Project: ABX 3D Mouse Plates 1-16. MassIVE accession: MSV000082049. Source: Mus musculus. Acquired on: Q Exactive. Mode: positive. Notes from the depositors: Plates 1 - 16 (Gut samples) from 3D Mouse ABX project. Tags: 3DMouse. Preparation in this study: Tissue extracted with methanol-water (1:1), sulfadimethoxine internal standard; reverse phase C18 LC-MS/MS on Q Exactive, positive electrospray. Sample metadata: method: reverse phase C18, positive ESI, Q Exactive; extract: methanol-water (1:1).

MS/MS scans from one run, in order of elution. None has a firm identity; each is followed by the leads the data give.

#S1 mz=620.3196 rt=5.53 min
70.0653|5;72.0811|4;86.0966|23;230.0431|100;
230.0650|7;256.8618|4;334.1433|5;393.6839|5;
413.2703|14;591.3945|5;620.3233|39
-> Best ion formula, uncertain: C29H51NO11P+. Another ion of the same compound would help confirm this.
Peaks: 620.3233 C29H51NO11P+ (precursor); 413.2703 C26H37O4+; 230.0431 C5H13NO7P+; 86.0966 C5H12N+; 72.0811 C4H10N+; 70.0653 C4H8N+

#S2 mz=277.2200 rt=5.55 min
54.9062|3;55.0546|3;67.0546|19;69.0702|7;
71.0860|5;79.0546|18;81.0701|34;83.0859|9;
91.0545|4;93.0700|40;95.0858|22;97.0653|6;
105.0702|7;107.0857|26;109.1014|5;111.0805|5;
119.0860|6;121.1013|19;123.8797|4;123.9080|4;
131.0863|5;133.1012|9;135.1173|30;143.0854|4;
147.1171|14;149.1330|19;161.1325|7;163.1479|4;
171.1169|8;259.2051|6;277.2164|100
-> Candidate ion formulas, none certain: C15H33O2S+, score 0.10. Small ions: 71.0860 C5H11+, 69.0702 C5H9+, 67.0546 C5H7+, 55.0546 C4H7+.

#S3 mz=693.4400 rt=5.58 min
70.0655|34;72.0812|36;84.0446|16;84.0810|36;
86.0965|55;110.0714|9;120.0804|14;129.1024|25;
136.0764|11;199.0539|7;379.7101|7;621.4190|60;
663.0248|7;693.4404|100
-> Small ions: 136.0764 C8H10NO+, 120.0804 C8H10N+, 110.0714 C5H8N3+, 86.0965 C5H12N+, 84.0810 C5H10N+, 84.0446 C4H6NO+, 72.0812 C4H10N+, 70.0655 C4H8N+. Possible markers: 136.0764 (tyrosine immonium), 120.0804 (phenylalanine immonium), 110.0714 (histidine immonium).
